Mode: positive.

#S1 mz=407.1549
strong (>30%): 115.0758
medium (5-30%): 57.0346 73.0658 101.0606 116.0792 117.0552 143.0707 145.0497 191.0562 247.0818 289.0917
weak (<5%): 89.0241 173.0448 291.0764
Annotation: Low-mass fragments fit 117.0552 C5H9O3+, 101.0606 C5H9O2+, 73.0658 C4H9O+, 57.0346 C3H5O+. Candidate ion formulas, none certain: C18H23N4O7+ 0.16. Observed at 3.2 min.

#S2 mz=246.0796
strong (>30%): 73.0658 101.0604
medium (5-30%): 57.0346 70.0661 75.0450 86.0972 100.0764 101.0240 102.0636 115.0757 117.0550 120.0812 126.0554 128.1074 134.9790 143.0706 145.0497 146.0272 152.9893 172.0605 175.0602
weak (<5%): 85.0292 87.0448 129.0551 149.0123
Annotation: Candidate ion formulas, none certain: C10H16NO4S+ 0.66. If right, neutral C10H15NO4S, [M+H]+. If C10H16NO4S+: fragments: 172.0605 C7H10NO4+, 146.0272 C5H8NO2S+, 145.0497 C6H9O4+, 129.0551 C6H9O3+, 128.1074 C7H14NO+, 126.0554 C6H8NO2+, 120.0812 C8H10N+, 117.0550 C5H9O3+, 115.0757 C6H11O2+, 101.0604 C5H9O2+, 101.0240 C4H5O3+, 100.0764 C5H10NO+, 87.0448 C4H7O2+, 86.0972 C5H12N+, 85.0292 C4H5O2+, 75.0450 C3H7O2+, 73.0658 C4H9O+, 70.0661 C4H8N+, 57.0346 C3H5O+. Observed at 3.2 min.

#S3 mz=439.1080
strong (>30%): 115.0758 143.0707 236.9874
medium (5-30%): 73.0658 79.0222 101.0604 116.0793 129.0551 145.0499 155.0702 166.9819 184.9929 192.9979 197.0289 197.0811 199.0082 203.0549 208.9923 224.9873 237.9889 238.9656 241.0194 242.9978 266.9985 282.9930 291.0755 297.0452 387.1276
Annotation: Low-mass fragments fit 101.0604 C5H9O2+, 73.0658 C4H9O+. Observed at 3.2 min.

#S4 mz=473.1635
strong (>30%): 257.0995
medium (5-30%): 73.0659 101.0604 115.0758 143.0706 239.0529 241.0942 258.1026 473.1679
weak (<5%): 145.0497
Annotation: Low-mass fragments fit 101.0604 C5H9O2+, 73.0659 C4H9O+. Observed at 3.2 min.

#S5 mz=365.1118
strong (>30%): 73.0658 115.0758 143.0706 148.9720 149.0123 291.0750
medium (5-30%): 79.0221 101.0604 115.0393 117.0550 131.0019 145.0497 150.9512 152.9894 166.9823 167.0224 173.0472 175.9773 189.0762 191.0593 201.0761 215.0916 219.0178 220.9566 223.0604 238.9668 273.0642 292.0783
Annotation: Low-mass fragments fit 117.0550 C5H9O3+, 115.0393 C5H7O3+, 101.0604 C5H9O2+, 73.0658 C4H9O+. Candidate ion formulas, none certain: C12H21N4O7S+ 0.08. Observed at 3.2 min.

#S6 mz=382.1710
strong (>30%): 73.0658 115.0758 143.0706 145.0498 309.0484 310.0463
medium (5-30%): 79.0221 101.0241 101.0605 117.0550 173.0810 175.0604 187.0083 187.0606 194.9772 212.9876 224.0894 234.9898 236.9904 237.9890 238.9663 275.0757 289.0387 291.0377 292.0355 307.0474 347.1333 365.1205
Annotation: Likely formula C15H24O10 ([M+NH4]+, ion C15H28NO10+). A better scan would help confirm this. Observed at 3.2 min.
Fragment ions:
73.0658 C4H9O+
101.0241 C4H5O3+
101.0605 C5H9O2+
115.0758 C6H11O2+
117.0550 C5H9O3+
145.0498 C6H9O4+
173.0810 C8H13O4+
175.0604 C7H11O5+
187.0083 C3H7O9+
187.0606 C8H11O5+
194.9772 C4H3O9+
212.9876 C4H5O10+
347.1333 C15H23O9+ (loss of H2O + NH3)

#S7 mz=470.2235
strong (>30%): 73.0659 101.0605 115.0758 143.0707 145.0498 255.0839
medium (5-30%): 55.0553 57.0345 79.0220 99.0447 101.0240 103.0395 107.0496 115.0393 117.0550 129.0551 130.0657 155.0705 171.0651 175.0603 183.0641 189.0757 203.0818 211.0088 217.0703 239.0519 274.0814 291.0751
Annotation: Low-mass fragments fit 130.0657 C9H8N+, 117.0550 C5H9O3+, 115.0393 C5H7O3+, 103.0395 C4H7O3+, 101.0605 C5H9O2+, 101.0240 C4H5O3+, 99.0447 C5H7O2+, 73.0659 C4H9O+, 57.0345 C3H5O+, 55.0553 C4H7+. Observed at 3.2 min.

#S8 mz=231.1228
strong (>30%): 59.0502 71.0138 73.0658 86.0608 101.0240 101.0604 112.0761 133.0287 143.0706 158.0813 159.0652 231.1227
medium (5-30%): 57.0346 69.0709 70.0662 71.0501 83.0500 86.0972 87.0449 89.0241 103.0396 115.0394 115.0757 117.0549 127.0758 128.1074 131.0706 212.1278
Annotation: Precursor loses C6H10O5 to 69.0709. Low-mass fragments fit 117.0549 C5H9O3+, 115.0394 C5H7O3+, 103.0396 C4H7O3+, 101.0604 C5H9O2+, 101.0240 C4H5O3+, 89.0241 C3H5O3+, 87.0449 C4H7O2+, 86.0972 C5H12N+, 86.0608 C4H8NO+, 83.0500 C5H7O+, 73.0658 C4H9O+, 71.0501 C4H7O+, 71.0138 C3H3O2+, 70.0662 C4H8N+, 69.0709 C5H9+, 59.0502 C3H7O+, 57.0346 C3H5O+. Observed at 3.2 min.

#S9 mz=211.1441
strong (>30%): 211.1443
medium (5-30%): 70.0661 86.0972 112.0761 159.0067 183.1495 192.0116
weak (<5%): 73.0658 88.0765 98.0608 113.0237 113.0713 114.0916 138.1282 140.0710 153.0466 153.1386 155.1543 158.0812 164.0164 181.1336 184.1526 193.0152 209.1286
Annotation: Tentatively Cyclo(proline-leucine), CC(C)CC1NC(=O)C2CCCN2C1=O or a related isomer (C11H18N2O2, [M+H]+). Observed at 3.2 min.
Fragment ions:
70.0661 C4H8N+
73.0658 C4H9O+
86.0972 C5H12N+
88.0765 C4H10NO+
98.0608 C5H8NO+
112.0761 C6H10NO+ (loss of C5H9NO)
113.0713 C5H9N2O+ (loss of C6H10O)
114.0916 C6H12NO+ (loss of C5H7NO)
138.1282 C9H16N+ (loss of C2H3NO2)
140.0710 C7H10NO2+ (loss of C4H9N)
153.1386 C9H17N2+ (loss of C2H2O2)
155.1543 C9H19N2+ (loss of C2O2)
181.1336 C10H17N2O+ (loss of CH2O)
183.1495 C10H19N2O+ (loss of CO)
211.1443 C11H19N2O2+ precursor
Structure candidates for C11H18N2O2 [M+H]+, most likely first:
Cyclo(proline-leucine), CC(C)CC1NC(=O)C2CCCN2C1=O 56%
something else 44%

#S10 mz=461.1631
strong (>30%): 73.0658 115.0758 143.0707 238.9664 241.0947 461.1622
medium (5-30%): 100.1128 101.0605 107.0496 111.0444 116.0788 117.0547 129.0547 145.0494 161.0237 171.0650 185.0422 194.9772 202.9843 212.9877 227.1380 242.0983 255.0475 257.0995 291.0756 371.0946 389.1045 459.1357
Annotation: Low-mass fragments fit 117.0547 C5H9O3+, 101.0605 C5H9O2+, 100.1128 C6H14N+, 73.0658 C4H9O+. Observed at 3.2 min.

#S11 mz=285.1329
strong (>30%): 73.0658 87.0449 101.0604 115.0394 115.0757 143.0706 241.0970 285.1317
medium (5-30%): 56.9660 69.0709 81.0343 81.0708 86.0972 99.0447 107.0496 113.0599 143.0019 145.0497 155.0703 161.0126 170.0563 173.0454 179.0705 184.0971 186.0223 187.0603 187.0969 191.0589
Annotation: The ion at 143.0706 would be the monomer if this is a proton-bound dimer. Low-mass fragments fit 115.0394 C5H7O3+, 101.0604 C5H9O2+, 99.0447 C5H7O2+, 87.0449 C4H7O2+, 86.0972 C5H12N+, 81.0708 C6H9+, 81.0343 C5H5O+, 73.0658 C4H9O+, 69.0709 C5H9+. Observed at 3.2 min.

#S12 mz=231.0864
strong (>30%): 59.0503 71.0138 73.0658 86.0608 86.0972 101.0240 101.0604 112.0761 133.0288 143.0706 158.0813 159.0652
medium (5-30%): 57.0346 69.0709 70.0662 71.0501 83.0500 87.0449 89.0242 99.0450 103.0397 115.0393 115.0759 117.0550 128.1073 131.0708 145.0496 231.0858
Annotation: Precursor loses C5H8O4 to 99.0450. Low-mass fragments fit 117.0550 C5H9O3+, 115.0393 C5H7O3+, 103.0397 C4H7O3+, 101.0604 C5H9O2+, 101.0240 C4H5O3+, 99.0450 C5H7O2+, 89.0242 C3H5O3+, 87.0449 C4H7O2+, 86.0608 C4H8NO+, 83.0500 C5H7O+, 73.0658 C4H9O+, 71.0501 C4H7O+, 71.0138 C3H3O2+, 70.0662 C4H8N+, 69.0709 C5H9+, 59.0503 C3H7O+, 57.0346 C3H5O+. Observed at 3.2 min.

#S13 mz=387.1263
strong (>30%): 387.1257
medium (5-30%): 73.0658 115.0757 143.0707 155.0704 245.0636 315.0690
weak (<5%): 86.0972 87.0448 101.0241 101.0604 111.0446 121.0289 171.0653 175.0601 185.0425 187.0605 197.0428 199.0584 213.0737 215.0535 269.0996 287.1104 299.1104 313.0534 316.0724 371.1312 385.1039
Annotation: Candidate ion formulas, none certain: C15H24NaO10+ 0.55; C21H23O5S+ 0.45. If right, neutral C15H24O10, [M+Na]+. If C15H24NaO10+: assigned ions: 315.0690 C11H16NaO9+, 313.0534 C11H14NaO9+, 299.1104 C12H20NaO7+, 287.1104 C11H20NaO7+, 269.0996 C11H18NaO6+, 245.0636 C8H14NaO7+, 215.0535 C7H12NaO6+, 213.0737 C8H14NaO5+, 199.0584 C7H12NaO5+, 197.0428 C7H10NaO5+, 187.0605 C8H11O5+, 185.0425 C6H10NaO5+, 175.0601 C7H11O5+, 171.0653 C8H11O4+, 155.0704 C8H11O3+, 121.0289 C7H5O2+, 115.0757 C6H11O2+, 111.0446 C6H7O2+, 101.0604 C5H9O2+, 101.0241 C4H5O3+, 87.0448 C4H7O2+, 73.0658 C4H9O+. Observed at 3.2 min.

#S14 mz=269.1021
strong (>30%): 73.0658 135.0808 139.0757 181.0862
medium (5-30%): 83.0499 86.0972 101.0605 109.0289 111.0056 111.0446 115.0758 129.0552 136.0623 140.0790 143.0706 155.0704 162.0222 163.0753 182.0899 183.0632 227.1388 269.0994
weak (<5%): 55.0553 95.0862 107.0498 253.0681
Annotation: Likely formula C13H16O6 ([M+H]+, ion C13H17O6+). Observed at 3.2 min.
Fragment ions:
55.0553 C4H7+
73.0658 C4H9O+
83.0499 C5H7O+
95.0862 C7H11+
101.0605 C5H9O2+
107.0498 C7H7O+
109.0289 C6H5O2+
111.0446 C6H7O2+
115.0758 C6H11O2+
129.0552 C6H9O3+
135.0808 C9H11O+
139.0757 C8H11O2+
155.0704 C8H11O3+
163.0753 C10H11O2+
181.0862 C10H13O3+ (loss of C3H4O3)

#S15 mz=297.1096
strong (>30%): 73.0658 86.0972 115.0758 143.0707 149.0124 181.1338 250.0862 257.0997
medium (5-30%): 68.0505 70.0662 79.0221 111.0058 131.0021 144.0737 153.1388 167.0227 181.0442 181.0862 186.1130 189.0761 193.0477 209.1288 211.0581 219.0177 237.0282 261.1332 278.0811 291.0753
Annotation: Precursor loses HCl to 261.1332. Low-mass fragments fit 153.1388 C9H17N2+, 86.0972 C5H12N+, 73.0658 C4H9O+, 70.0662 C4H8N+, 68.0505 C4H6N+. Observed at 3.2 min.

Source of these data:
Organism: Fusarium fujikuroi
Mass spectrometer: Q Exactive
Material: culture extract
Medium: high-nitrogen ICI medium (60 mM NH4NO3)
Treatment: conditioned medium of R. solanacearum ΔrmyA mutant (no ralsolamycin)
Title: Fusarium
